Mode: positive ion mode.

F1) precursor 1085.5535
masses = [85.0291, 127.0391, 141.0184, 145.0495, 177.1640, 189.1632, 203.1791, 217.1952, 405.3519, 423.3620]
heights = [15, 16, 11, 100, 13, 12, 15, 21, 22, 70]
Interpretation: [M+H]+ of C54H84O22; a weak lead is CC1=C(O)C(=O)CC(OC2CC(C)(C)CC3C4=CCC5C6(C)CCC(OC7OC(C(=O)O)C(O)C(O)C7OC7OC(CO)C(O)C(O)C7OC7OC(CO)C(O)C(O)C7O)C(C)(CO)C6CCC5(C)C4(C)CCC23C)O1 or something close to it. Observed at 6.2 min.
Peak formulas, by exact mass: m/z 85.0291 C4H5O2+; m/z 127.0391 C6H7O3+; m/z 141.0184 C6H5O4+; m/z 145.0495 C6H9O4+; m/z 177.1640 C13H21+; m/z 189.1632 C14H21+; m/z 203.1791 C15H23+; m/z 217.1952 C16H25+; m/z 405.3519 C30H45+; m/z 423.3620 C30H47O+

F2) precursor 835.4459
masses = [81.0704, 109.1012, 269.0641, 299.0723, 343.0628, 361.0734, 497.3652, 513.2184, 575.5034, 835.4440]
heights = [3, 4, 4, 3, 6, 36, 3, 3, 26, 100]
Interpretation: Likely formula C42H68O15 ([M+Na]+, ion C42H68NaO15+). Observed at 6.2 min.
Peak formulas, by exact mass: m/z 81.0704 C6H9+; m/z 109.1012 C8H13+; m/z 269.0641 C10H14NaO7+; m/z 343.0628 C12H16NaO10+; m/z 361.0734 C12H18NaO11+; m/z 513.2184 C21H37O14+; m/z 835.4440 C42H68NaO15+ precursor

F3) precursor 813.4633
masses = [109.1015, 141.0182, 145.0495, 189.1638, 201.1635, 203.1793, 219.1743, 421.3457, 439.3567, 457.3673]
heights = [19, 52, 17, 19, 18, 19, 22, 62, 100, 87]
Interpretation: [M+H]+ of C42H68O15; a weak lead is Kudzusaponin SA1, CC1(C)CC2C3=CCC4C5(C)CCC(OC6OC(C(=O)O)C(O)C(O)C6OC6OC(CO)C(O)C(O)C6O)C(C)(CO)C5CCC4(C)C3(C)CCC2(C)C(O)C1O or something close to it. Observed at 6.3 min.
Structure candidates for C42H68O15 [M+H]+, most likely first: Kudzusaponin SA1, CC1(C)CC2C3=CCC4C5(C)CCC(OC6OC(C(=O)O)C(O)C(O)C6OC6OC(CO)C(O)C(O)C6O)C(C)(CO)C5CCC4(C)C3(C)CCC2(C)C(O)C1O: 0.35; CC1(CO)CCC2(CO)C(O)CC3(C)C(=CCC4C5(C)CCC(OC6OC(C(=O)O)C(O)C(OC7OC(CO)C(O)C(O)C7O)C6O)C(C)(C)C5CCC43C)C2C1: 0.04; CC1(CO)CC(O)C2(C)CCC3(C)C(=CCC4C5(C)CCC(OC6OC(C(=O)O)C(O)C(O)C6OC6OC(CO)C(O)C(O)C6O)C(C)(CO)C5CCC43C)C2C1: 0.04; not listed: 0.57
Peak formulas, by exact mass: m/z 109.1015 C8H13+; m/z 141.0182 C6H5O4+; m/z 145.0495 C6H9O4+; m/z 189.1638 C14H21+; m/z 201.1635 C15H21+; m/z 203.1793 C15H23+; m/z 219.1743 C15H23O+; m/z 421.3457 C30H45O+; m/z 439.3567 C30H47O2+; m/z 457.3673 C30H49O3+

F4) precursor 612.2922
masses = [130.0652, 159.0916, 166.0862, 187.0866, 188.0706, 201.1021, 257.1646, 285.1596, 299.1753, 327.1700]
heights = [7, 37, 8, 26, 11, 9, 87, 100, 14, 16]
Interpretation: Best ion formula, uncertain: C32H42N3O9+. Observed at 6.3 min.
Peak formulas, by exact mass: m/z 130.0652 C9H8N+; m/z 159.0916 C10H11N2+; m/z 166.0862 C9H12NO2+; m/z 187.0866 C11H11N2O+; m/z 188.0706 C11H10NO2+; m/z 201.1021 C12H13N2O+; m/z 257.1646 C16H21N2O+; m/z 285.1596 C17H21N2O2+; m/z 299.1753 C18H23N2O2+; m/z 327.1700 C19H23N2O3+

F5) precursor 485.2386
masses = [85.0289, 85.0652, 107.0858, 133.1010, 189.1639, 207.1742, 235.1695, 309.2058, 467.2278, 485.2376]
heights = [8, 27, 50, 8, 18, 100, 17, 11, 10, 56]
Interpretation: Ion formula C24H37O10+; adduct and structure open. This scan alone may not settle the call. Observed at 6.3 min.
Peak formulas, by exact mass: m/z 85.0289 C4H5O2+; m/z 85.0652 C5H9O+; m/z 107.0858 C8H11+; m/z 133.1010 C10H13+; m/z 189.1639 C14H21+; m/z 207.1742 C14H23O+; m/z 235.1695 C15H23O2+; m/z 309.2058 C18H29O4+; m/z 467.2278 C24H35O9+ loss of H2O; m/z 485.2376 C24H37O10+ precursor

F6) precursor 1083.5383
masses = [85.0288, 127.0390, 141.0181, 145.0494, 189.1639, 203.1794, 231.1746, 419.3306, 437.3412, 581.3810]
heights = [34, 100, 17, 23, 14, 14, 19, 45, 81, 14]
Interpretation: Best ion formula, uncertain: C54H83O22+. Likely class: Prenol lipids. Observed at 6.3 min.
Peak formulas, by exact mass: m/z 85.0288 C4H5O2+; m/z 127.0390 C6H7O3+; m/z 141.0181 C6H5O4+; m/z 145.0494 C6H9O4+; m/z 189.1639 C14H21+; m/z 203.1794 C15H23+; m/z 231.1746 C16H23O+; m/z 419.3306 C30H43O+; m/z 437.3412 C30H45O2+

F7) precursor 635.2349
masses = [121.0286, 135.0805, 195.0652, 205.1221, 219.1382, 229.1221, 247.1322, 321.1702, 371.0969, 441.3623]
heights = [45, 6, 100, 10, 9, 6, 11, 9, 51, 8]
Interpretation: Fragments with one fitting formula: 135.0805 C9H11O+. Ranked ion formulas (unconfirmed): C31H39O14+ (84% of fragment height). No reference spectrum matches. Observed at 6.4 min.

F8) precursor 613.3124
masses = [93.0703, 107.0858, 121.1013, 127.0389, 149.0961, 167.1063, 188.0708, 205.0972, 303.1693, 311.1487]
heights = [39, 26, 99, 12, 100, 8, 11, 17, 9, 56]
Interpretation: Fragments with one fitting formula: 149.0961 C10H13O+, 127.0389 C6H7O3+, 121.1013 C9H13+, 107.0858 C8H11+, 93.0703 C7H9+. Ranked ion formulas (unconfirmed): C33H45N2O9+ (100% of fragment height). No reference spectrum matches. Observed at 6.4 min.

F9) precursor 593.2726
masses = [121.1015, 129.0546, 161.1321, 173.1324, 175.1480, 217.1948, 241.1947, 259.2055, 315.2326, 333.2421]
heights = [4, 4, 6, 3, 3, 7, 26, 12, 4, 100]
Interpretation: Probably LPI 18:4, C27H45O12P, as [M+H]+. Observed at 6.4 min.
Peak formulas, by exact mass: m/z 161.1321 C12H17+; m/z 217.1948 C16H25+; m/z 241.1947 C18H25+; m/z 259.2055 C18H27O+; m/z 315.2326 C21H31O2+; m/z 333.2421 C21H33O3+

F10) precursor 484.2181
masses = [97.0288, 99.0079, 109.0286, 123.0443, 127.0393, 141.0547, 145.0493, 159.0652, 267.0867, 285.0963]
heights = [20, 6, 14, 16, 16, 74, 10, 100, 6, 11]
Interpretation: Best ion formula, uncertain: C23H34NO10+. Observed at 6.5 min.
Peak formulas, by exact mass: m/z 97.0288 C5H5O2+; m/z 99.0079 C4H3O3+; m/z 109.0286 C6H5O2+; m/z 123.0443 C7H7O2+; m/z 127.0393 C6H7O3+; m/z 141.0547 C7H9O3+; m/z 145.0493 C6H9O4+; m/z 159.0652 C7H11O4+; m/z 267.0867 C13H15O6+; m/z 285.0963 C13H17O7+

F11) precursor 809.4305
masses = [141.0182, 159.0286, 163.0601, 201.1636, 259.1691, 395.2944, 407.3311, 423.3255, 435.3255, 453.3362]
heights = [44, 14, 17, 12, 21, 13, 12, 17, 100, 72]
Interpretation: Likely formula C42H64O15 ([M+H]+, ion C42H65O15+). Observed at 6.6 min.
Structure candidates for C42H64O15 [M+H]+, most likely first: CC12CC(OC1=O)C1(C)CCC3(C)C(=CCC4C5(C)CCC(OC6OC(C(=O)O)C(O)C(O)C6OC6OC(CO)C(O)C(O)C6O)C(C)(CO)C5CCC43C)C1C2: 0.23; not listed: 0.77
Peak formulas, by exact mass: m/z 141.0182 C6H5O4+; m/z 159.0286 C6H7O5+; m/z 163.0601 C6H11O5+; m/z 201.1636 C15H21+; m/z 259.1691 C17H23O2+; m/z 395.2944 C27H39O2+; m/z 407.3311 C29H43O+; m/z 423.3255 C29H43O2+; m/z 435.3255 C30H43O2+; m/z 453.3362 C30H45O3+

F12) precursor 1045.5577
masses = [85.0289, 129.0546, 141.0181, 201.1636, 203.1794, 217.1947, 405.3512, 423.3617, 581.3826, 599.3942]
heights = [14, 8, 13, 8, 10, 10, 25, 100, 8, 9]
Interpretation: Likely formula C52H84O21 ([M+H]+, ion C52H85O21+). Observed at 6.7 min.
Peak formulas, by exact mass: m/z 85.0289 C4H5O2+; m/z 129.0546 C6H9O3+; m/z 141.0181 C6H5O4+; m/z 201.1636 C15H21+; m/z 203.1794 C15H23+; m/z 217.1947 C16H25+; m/z 405.3512 C30H45+; m/z 423.3617 C30H47O+; m/z 581.3826 C36H53O6+; m/z 599.3942 C36H55O7+

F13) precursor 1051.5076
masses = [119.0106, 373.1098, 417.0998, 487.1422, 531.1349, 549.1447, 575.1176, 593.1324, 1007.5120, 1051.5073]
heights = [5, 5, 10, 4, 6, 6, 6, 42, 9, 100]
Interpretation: Likely formula C51H80O21 ([M+Na]+, ion C51H80NaO21+). Likely class: Prenol lipids. Observed at 6.7 min.
Structure candidates for C51H80O21 [M+Na]+, most likely first: COC1C(O)C(OC2C(OC3C(OC4CCC5(C)C(CCC6(C)C5CC=C5C7CC(C)(C)CC(O)C7(C)CCC56C)C4(C)CO)OC(C(=O)O)C(O)C3O)OC(C(=O)O)C(O)C2O)OC(CO)C1OC(C)=O: 0.06; 3-(4'O-Malonyl)Rha(1-2)Gal(1-2)GluA-Soyasaponenol B( NMR), CC1OC(OC2C(OC3C(OC4CCC5(C)C(CCC6(C)C5CC=C5C7CC(C)(C)CC(O)C7(C)CCC56C)C4(C)CO)OC(C(=O)O)C(O)C3O)OC(CO)C(O)C2O)C(O)C(O)C1OC(=O)CC(=O)O: 0.05; not listed: 0.89
Peak formulas, by exact mass: m/z 119.0106 C5H4NaO2+; m/z 373.1098 C14H22NaO10+; m/z 417.0998 C15H22NaO12+; m/z 487.1422 C19H28NaO13+; m/z 1051.5073 C51H80NaO21+ precursor

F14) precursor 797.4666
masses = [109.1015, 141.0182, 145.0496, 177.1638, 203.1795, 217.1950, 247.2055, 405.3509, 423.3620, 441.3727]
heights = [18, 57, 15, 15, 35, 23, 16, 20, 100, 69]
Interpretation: [M+H]+ of C42H68O14; a weak lead is Soyasaponin III, CC1(C)CC(O)C2(C)CCC3(C)C(=CCC4C5(C)CCC(OC6OC(C(=O)O)C(O)C(O)C6OC6OC(CO)C(O)C(O)C6O)C(C)(CO)C5CCC43C)C2C1 or something close to it. Observed at 6.8 min.
Structure candidates for C42H68O14 [M+H]+, most likely first: Soyasaponin III, CC1(C)CC(O)C2(C)CCC3(C)C(=CCC4C5(C)CCC(OC6OC(C(=O)O)C(O)C(O)C6OC6OC(CO)C(O)C(O)C6O)C(C)(CO)C5CCC43C)C2C1: 0.29; not listed: 0.71
Peak formulas, by exact mass: m/z 109.1015 C8H13+; m/z 141.0182 C6H5O4+; m/z 145.0496 C6H9O4+; m/z 177.1638 C13H21+; m/z 203.1795 C15H23+; m/z 217.1950 C16H25+; m/z 247.2055 C17H27O+; m/z 405.3509 C30H45+; m/z 423.3620 C30H47O+; m/z 441.3727 C30H49O2+

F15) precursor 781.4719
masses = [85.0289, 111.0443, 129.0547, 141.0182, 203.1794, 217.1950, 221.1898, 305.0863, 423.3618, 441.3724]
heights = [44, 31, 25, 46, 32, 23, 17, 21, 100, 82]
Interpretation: Likely formula C42H68O13 ([M+H]+, ion C42H69O13+). Observed at 6.8 min.
Peak formulas, by exact mass: m/z 85.0289 C4H5O2+; m/z 111.0443 C6H7O2+; m/z 129.0547 C6H9O3+; m/z 141.0182 C6H5O4+; m/z 203.1794 C15H23+; m/z 217.1950 C16H25+; m/z 221.1898 C15H25O+; m/z 305.0863 C12H17O9+; m/z 423.3618 C30H47O+; m/z 441.3724 C30H49O2+

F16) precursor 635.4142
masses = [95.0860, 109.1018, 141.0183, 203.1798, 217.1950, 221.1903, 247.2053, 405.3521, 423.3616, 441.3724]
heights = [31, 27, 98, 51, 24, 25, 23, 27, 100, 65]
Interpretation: Likely formula C36H58O9 ([M+H]+, ion C36H59O9+). Observed at 6.8 min.
Structure candidates for C36H58O9 [M+H]+, most likely first: soyasapogenol B 3-O-beta-glucuronide, CC1(C)CC(O)C2(C)CCC3(C)C(=CCC4C5(C)CCC(OC6OC(C(=O)O)C(O)C(O)C6O)C(C)(CO)C5CCC43C)C2C1: 0.17; not listed: 0.83
Peak formulas, by exact mass: m/z 95.0860 C7H11+; m/z 109.1018 C8H13+; m/z 141.0183 C6H5O4+; m/z 203.1798 C15H23+; m/z 217.1950 C16H25+; m/z 221.1903 C15H25O+; m/z 247.2053 C17H27O+; m/z 405.3521 C30H45+; m/z 423.3616 C30H47O+; m/z 441.3724 C30H49O2+

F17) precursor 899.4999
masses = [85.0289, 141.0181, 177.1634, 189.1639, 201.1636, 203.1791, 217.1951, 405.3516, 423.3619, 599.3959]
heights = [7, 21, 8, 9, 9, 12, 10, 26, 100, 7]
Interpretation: Likely formula C46H74O17 ([M+H]+, ion C46H75O17+). Observed at 6.9 min.
Peak formulas, by exact mass: m/z 85.0289 C4H5O2+; m/z 141.0181 C6H5O4+; m/z 177.1634 C13H21+; m/z 189.1639 C14H21+; m/z 201.1636 C15H21+; m/z 203.1791 C15H23+; m/z 217.1951 C16H25+; m/z 405.3516 C30H45+; m/z 423.3619 C30H47O+; m/z 599.3959 C36H55O7+

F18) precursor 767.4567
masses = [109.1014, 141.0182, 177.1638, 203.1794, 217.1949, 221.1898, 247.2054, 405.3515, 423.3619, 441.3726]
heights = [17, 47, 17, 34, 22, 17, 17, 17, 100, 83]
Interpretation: Likely Soyasaponin IV, CC1(C)CC(O)C2(C)CCC3(C)C(=CCC4C5(C)CCC(OC6OC(C(=O)O)C(O)C(O)C6OC6OCC(O)C(O)C6O)C(C)(CO)C5CCC43C)C2C1 or a close isomer (C41H66O13, [M+H]+). Observed at 7.0 min.
Structure candidates for C41H66O13 [M+H]+, most likely first: Soyasaponin IV, CC1(C)CC(O)C2(C)CCC3(C)C(=CCC4C5(C)CCC(OC6OC(C(=O)O)C(O)C(O)C6OC6OCC(O)C(O)C6O)C(C)(CO)C5CCC43C)C2C1: 0.30; CC1(C)CC(O)C2(C)CCC3(C)C(=CCC4C5(C)CCC(OC6OC(C(=O)O)C(O)C(O)C6OC6OC(CO)C(O)C6O)C(C)(CO)C5CCC43C)C2C1: 0.05; not listed: 0.65
Peak formulas, by exact mass: m/z 109.1014 C8H13+; m/z 141.0182 C6H5O4+; m/z 177.1638 C13H21+; m/z 203.1794 C15H23+; m/z 217.1949 C16H25+; m/z 221.1898 C15H25O+; m/z 247.2054 C17H27O+; m/z 405.3515 C30H45+; m/z 423.3619 C30H47O+; m/z 441.3726 C30H49O2+

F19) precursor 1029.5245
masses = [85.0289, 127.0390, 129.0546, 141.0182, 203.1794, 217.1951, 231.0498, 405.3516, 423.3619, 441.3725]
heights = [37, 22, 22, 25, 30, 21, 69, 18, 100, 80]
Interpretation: Likely 3-(4'O-Malonyl)Rha(1-2)Gal(1-2)GluA-Soyasaponenol B( NMR), CC1OC(OC2C(OC3C(OC4CCC5(C)C(CCC6(C)C5CC=C5C7CC(C)(C)CC(O)C7(C)CCC56C)C4(C)CO)OC(C(=O)O)C(O)C3O)OC(CO)C(O)C2O)C(O)C(O)C1OC(=O)CC(=O)O or a close isomer (C51H80O21, [M+H]+). Observed at 7.0 min.
Peak formulas, by exact mass: m/z 85.0289 C4H5O2+; m/z 127.0390 C6H7O3+; m/z 129.0546 C6H9O3+; m/z 141.0182 C6H5O4+; m/z 203.1794 C15H23+; m/z 217.1951 C16H25+; m/z 231.0498 C9H11O7+; m/z 405.3516 C30H45+; m/z 423.3619 C30H47O+; m/z 441.3725 C30H49O2+

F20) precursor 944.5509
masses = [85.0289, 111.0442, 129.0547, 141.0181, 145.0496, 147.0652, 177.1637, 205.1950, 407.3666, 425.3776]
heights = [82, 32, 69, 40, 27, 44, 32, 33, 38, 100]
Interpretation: [M+NH4]+ of C48H78O17; a weak lead is CC1OC(OC2C(OC3C(OC4CCC5(C)C(CCC6(C)C5CC=C5C7CC(C)(C)CC(O)C7(C)CCC56C)C4(C)C)OC(C(=O)O)C(O)C3O)OC(CO)C(O)C2O)C(O)C(O)C1O or something close to it. Likely class: Organooxygen compounds. Observed at 7.0 min.
Structure candidates for C48H78O17 [M+NH4]+, most likely first: CC1OC(OC2C(OC3C(OC4CCC5(C)C(CCC6(C)C5CC=C5C7CC(C)(C)CC(O)C7(C)CCC56C)C4(C)C)OC(C(=O)O)C(O)C3O)OC(CO)C(O)C2O)C(O)C(O)C1O: 0.68; CC1OC(OC2C(OC3C(OC4CCC5(C)C6CC=C7C8CC(C)(C)CC(O)C8(C)CCC7(C)C6(C)CCC5(C)C4(C)CO)OC(C(=O)O)C(O)C3O)OCC(O)C2O)C(O)C(O)C1O: 0.03; not listed: 0.29
Peak formulas, by exact mass: m/z 85.0289 C4H5O2+; m/z 111.0442 C6H7O2+; m/z 129.0547 C6H9O3+; m/z 141.0181 C6H5O4+; m/z 145.0496 C6H9O4+; m/z 147.0652 C6H11O4+; m/z 177.1637 C13H21+; m/z 205.1950 C15H25+; m/z 407.3666 C30H47+; m/z 425.3776 C30H49O+

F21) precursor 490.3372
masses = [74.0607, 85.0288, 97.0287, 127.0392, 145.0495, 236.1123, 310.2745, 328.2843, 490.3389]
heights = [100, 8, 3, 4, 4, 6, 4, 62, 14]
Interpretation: Best ion formula, uncertain: C25H48NO8+. This ion alone may not settle the call. Observed at 7.2 min.
Peak formulas, by exact mass: m/z 85.0288 C4H5O2+; m/z 127.0392 C6H7O3+; m/z 236.1123 C9H18NO6+; m/z 328.2843 C19H38NO3+; m/z 490.3389 C25H48NO8+ precursor

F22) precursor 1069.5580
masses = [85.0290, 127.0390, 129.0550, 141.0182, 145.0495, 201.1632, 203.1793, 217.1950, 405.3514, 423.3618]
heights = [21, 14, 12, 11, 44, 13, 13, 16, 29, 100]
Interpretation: Likely Soyasaponin bg, CC1=C(O)C(=O)CC(OC2CC(C)(C)CC3C4=CCC5C6(C)CCC(OC7OC(C(=O)O)C(O)C(O)C7OC7OC(CO)C(O)C(O)C7OC7OC(C)C(O)C(O)C7O)C(C)(CO)C6CCC5(C)C4(C)CCC23C)O1 or a close isomer (C54H84O21, [M+H]+). Observed at 7.2 min.
Structure candidates for C54H84O21 [M+H]+, most likely first: Soyasaponin bg, CC1=C(O)C(=O)CC(OC2CC(C)(C)CC3C4=CCC5C6(C)CCC(OC7OC(C(=O)O)C(O)C(O)C7OC7OC(CO)C(O)C(O)C7OC7OC(C)C(O)C(O)C7O)C(C)(CO)C6CCC5(C)C4(C)CCC23C)O1: 0.18; not listed: 0.82
Peak formulas, by exact mass: m/z 85.0290 C4H5O2+; m/z 127.0390 C6H7O3+; m/z 129.0550 C6H9O3+; m/z 141.0182 C6H5O4+; m/z 145.0495 C6H9O4+; m/z 201.1632 C15H21+; m/z 203.1793 C15H23+; m/z 217.1950 C16H25+; m/z 405.3514 C30H45+; m/z 423.3618 C30H47O+

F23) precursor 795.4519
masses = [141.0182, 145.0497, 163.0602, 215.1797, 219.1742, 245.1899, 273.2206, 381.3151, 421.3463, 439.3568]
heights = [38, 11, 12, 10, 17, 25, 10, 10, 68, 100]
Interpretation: Likely formula C42H66O14 ([M+H]+, ion C42H67O14+). Observed at 7.3 min.
Structure candidates for C42H66O14 [M+H]+, most likely first: CC1(C)CC(=O)C2(C)CCC3(C)C(=CCC4C5(C)CCC(OC6OC(C(=O)O)C(O)C(O)C6OC6OC(CO)C(O)C(O)C6O)C(C)(CO)C5CCC43C)C2C1: 0.11; not listed: 0.89
Peak formulas, by exact mass: m/z 141.0182 C6H5O4+; m/z 145.0497 C6H9O4+; m/z 163.0602 C6H11O5+; m/z 215.1797 C16H23+; m/z 219.1742 C15H23O+; m/z 245.1899 C17H25O+; m/z 273.2206 C19H29O+; m/z 381.3151 C27H41O+; m/z 421.3463 C30H45O+; m/z 439.3568 C30H47O2+

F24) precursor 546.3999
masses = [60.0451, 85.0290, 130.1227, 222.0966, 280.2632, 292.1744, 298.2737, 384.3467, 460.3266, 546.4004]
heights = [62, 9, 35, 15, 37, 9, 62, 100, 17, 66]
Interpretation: Likely formula C29H55NO8 ([M+H]+, ion C29H56NO8+). Observed at 7.6 min.
Peak formulas, by exact mass: m/z 60.0451 C2H6NO+; m/z 85.0290 C4H5O2+; m/z 130.1227 C7H16NO+; m/z 222.0966 C8H16NO6+; m/z 280.2632 C18H34NO+; m/z 292.1744 C13H26NO6+; m/z 298.2737 C18H36NO2+; m/z 384.3467 C23H46NO3+; m/z 460.3266 C24H46NO7+ loss of C5H10O; m/z 546.4004 C29H56NO8+ precursor

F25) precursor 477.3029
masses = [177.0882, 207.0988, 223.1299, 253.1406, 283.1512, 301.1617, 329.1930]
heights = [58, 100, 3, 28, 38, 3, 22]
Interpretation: No formula scored well. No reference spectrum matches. Observed at 7.8 min.

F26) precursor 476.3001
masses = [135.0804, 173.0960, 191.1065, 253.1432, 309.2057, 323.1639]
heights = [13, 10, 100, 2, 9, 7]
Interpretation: Likely CCCCOCCOCC(O)COc1ccc(C(C)(C)c2ccc(OCC3CO3)cc2)cc1 (C27H38O6, [M+NH4]+). Likely class: Benzene and substituted derivatives. Observed at 8.1 min.
Structure candidates for C27H38O6 [M+NH4]+, most likely first: CCCCOCCOCC(O)COc1ccc(C(C)(C)c2ccc(OCC3CO3)cc2)cc1: 0.78; not listed: 0.22
Peak formulas, by exact mass: m/z 135.0804 C9H11O+; m/z 173.0960 C12H13O+; m/z 191.1065 C12H15O2+; m/z 309.2057 C18H29O4+

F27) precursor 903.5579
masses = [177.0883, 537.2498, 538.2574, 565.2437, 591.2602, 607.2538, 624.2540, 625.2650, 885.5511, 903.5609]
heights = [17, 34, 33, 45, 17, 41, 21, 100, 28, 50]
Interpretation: [M+H]+ of C55H74N4O7; a weak lead is C=Cc1c(C)c2cc3nc(c4c5nc(cc6[nH]c(cc1[nH]2)c(C)c6CC)C(C)=C5C(=O)OC4(O)C(=O)OC)C(CCC(=O)OCC=C(C)CCCC(C)CCCC(C)CCCC(C)C)C3C or something close to it. Observed at 8.1 min.
Structure candidates for C55H74N4O7 [M+H]+, most likely first: C=Cc1c(C)c2cc3nc(c4c5nc(cc6[nH]c(cc1[nH]2)c(C)c6CC)C(C)=C5C(=O)OC4(O)C(=O)OC)C(CCC(=O)OCC=C(C)CCCC(C)CCCC(C)CCCC(C)C)C3C: 0.60; not listed: 0.40
Peak formulas, by exact mass: m/z 537.2498 C32H33N4O4+; m/z 565.2437 C33H33N4O5+; m/z 591.2602 C35H35N4O5+; m/z 607.2538 C35H35N4O6+; m/z 625.2650 C35H37N4O7+; m/z 885.5511 C55H73N4O6+ loss of H2O; m/z 903.5609 C55H75N4O7+ precursor

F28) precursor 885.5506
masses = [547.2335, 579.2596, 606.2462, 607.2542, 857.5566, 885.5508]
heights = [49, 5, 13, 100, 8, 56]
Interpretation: [M+H]+ of C55H72N4O6; a weak lead is Pheophytin-b, C=Cc1c(C)c2cc3nc(c4c5[nH]c(cc6nc(cc1[nH]2)C(C=O)=C6CC)c(C)c5C(=O)C4C(=O)OC)C(CCC(=O)OCC=C(C)CCCC(C)CCCC(C)CCCC(C)C)C3C or something close to it. Likely class: Tetrapyrroles and derivatives. Observed at 8.1 min.
Structure candidates for C55H72N4O6 [M+H]+, most likely first: Pheophytin-b, C=Cc1c(C)c2cc3nc(c4c5[nH]c(cc6nc(cc1[nH]2)C(C=O)=C6CC)c(C)c5C(=O)C4C(=O)OC)C(CCC(=O)OCC=C(C)CCCC(C)CCCC(C)CCCC(C)C)C3C: 0.67; not listed: 0.33
Peak formulas, by exact mass: m/z 547.2335 C33H31N4O4+; m/z 579.2596 C34H35N4O5+; m/z 606.2462 C35H34N4O6+•; m/z 607.2542 C35H35N4O6+; m/z 857.5566 C54H73N4O5+ loss of CO; m/z 885.5508 C55H73N4O6+ precursor

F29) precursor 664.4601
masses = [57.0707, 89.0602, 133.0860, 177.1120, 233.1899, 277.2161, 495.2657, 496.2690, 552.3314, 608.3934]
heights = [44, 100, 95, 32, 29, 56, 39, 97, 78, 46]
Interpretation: Best ion formula, uncertain: C34H66NO11+. Observed at 8.2 min.
Peak formulas, by exact mass: m/z 57.0707 C4H9+; m/z 89.0602 C4H9O2+; m/z 133.0860 C6H13O3+; m/z 177.1120 C8H17O4+; m/z 233.1899 C16H25O+; m/z 277.2161 C18H29O2+

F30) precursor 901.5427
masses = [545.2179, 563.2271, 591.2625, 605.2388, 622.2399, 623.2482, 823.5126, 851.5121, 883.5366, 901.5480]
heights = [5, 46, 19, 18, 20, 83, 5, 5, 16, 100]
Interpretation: Best ion formula, uncertain: C55H73N4O7+. Observed at 8.2 min.
Structure candidates for C55H72N4O7 [M+H]+, most likely first: C=CC1=C(C)C2=NC1=CC1=NC(=C(CC)C1=CO)C=c1[nH]c3c(c1C)C(=O)C(O)(C(=O)OC)C=3C1=NC(=C2)C(C)C1CCC(=O)OCC=C(C)CCCC(C)CCCC(C)CCCC(C)C: 0.50; not listed: 0.50
Peak formulas, by exact mass: m/z 545.2179 C33H29N4O4+; m/z 563.2271 C33H31N4O5+; m/z 591.2625 C35H35N4O5+; m/z 605.2388 C35H33N4O6+; m/z 622.2399 C35H34N4O7+•; m/z 623.2482 C35H35N4O7+; m/z 851.5121 C54H67N4O5+ loss of CH6O2; m/z 883.5366 C55H71N4O6+ loss of H2O; m/z 901.5480 C55H73N4O7+ precursor

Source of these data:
Source: Pueraria montana
Acquired on: Orbitrap Fusion
Sample: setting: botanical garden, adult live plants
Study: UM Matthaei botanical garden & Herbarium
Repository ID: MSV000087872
